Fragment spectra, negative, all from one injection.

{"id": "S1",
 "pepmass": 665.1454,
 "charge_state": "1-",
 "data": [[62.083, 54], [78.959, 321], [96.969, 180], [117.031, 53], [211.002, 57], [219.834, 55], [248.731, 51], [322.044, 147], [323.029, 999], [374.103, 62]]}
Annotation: Candidate ion formulas, none certain: C21H34N2O20P- (63% of fragment height). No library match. RT 52 s. Energy setting: 35.

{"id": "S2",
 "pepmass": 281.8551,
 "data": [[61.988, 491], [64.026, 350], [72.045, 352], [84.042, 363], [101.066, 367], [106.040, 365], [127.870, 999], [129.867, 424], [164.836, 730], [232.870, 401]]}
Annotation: Likely inorganic or metal-containing ion. A better scan would help confirm this. RT 136 s. Energy setting: 35.

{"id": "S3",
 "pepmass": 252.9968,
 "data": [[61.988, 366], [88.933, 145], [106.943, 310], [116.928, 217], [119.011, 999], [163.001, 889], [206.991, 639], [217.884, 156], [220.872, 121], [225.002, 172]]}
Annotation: Neutral losses: CO to 225.002, CH2O2 to 206.991. No confident formula. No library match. RT 182 s. Energy setting: 35.

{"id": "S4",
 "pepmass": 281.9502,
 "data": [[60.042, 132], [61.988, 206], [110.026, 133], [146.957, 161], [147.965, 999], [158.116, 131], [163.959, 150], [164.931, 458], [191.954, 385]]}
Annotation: Likely inorganic or metal-containing ion. RT 183 s. Energy setting: 35.

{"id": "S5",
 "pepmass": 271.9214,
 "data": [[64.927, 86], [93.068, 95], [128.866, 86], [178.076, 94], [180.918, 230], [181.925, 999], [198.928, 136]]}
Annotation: Likely inorganic or metal-containing ion. RT 183 s. Energy setting: 35.

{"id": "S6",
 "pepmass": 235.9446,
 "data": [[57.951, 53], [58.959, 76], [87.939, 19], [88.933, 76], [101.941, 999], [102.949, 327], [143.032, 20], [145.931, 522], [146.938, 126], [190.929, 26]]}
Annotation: Likely inorganic or metal-containing ion. The spectrum may be mixed. RT 185 s. Energy setting: 35.

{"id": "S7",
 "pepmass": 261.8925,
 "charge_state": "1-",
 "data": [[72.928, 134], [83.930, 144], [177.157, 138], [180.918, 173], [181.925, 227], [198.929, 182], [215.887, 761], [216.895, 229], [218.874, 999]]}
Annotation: Likely inorganic or metal-containing ion. RT 185 s. Energy setting: 35.

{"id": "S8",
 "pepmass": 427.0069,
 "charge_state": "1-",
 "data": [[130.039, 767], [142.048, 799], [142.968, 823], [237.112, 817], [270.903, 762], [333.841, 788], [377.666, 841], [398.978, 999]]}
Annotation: Likely inorganic or metal-containing ion. RT 242 s. Energy setting: 35.

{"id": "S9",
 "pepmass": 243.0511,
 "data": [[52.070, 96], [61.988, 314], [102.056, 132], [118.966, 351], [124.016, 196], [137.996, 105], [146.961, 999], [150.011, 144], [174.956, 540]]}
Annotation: Likely inorganic or metal-containing ion. The spectrum may be mixed. RT 256 s. Energy setting: 35.

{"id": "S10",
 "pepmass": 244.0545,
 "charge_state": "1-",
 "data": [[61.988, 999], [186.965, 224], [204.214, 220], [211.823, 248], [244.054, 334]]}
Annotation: Composition C10H11O7-; not identified further. The selected precursor is its M+1 isotope peak. RT 289 s. Energy setting: 35.

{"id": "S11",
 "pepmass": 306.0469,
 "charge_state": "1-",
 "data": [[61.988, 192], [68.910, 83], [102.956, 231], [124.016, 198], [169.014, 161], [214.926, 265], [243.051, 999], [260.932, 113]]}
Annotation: Candidate ion formulas, none certain: C10H12NO10- (59% of fragment height). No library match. RT 289 s. Energy setting: 35.

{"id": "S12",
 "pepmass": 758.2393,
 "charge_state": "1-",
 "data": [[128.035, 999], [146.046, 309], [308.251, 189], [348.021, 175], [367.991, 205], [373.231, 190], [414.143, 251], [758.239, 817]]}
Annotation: No confident formula. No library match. RT 308 s. Energy setting: 35.

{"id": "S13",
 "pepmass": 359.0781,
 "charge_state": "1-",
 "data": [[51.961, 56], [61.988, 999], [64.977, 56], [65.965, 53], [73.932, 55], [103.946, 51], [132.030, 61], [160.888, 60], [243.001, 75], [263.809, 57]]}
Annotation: Candidate ion formulas, none certain: C10H21N2O8P2- (46% of fragment height). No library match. RT 341 s. Energy setting: 35.

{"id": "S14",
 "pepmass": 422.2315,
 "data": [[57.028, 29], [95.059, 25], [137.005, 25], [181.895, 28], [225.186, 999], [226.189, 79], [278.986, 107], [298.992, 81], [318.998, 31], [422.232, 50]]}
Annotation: Candidate ion formulas, none certain: C19H37NO7P- (33% of fragment height). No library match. RT 607 s. Energy setting: 35.

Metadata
Species: Vibrio cholerae
Instrument: Thermo Fusion Orbitrap
Material: bacterial cells
Method: rp neg
Strain: N16961 background
This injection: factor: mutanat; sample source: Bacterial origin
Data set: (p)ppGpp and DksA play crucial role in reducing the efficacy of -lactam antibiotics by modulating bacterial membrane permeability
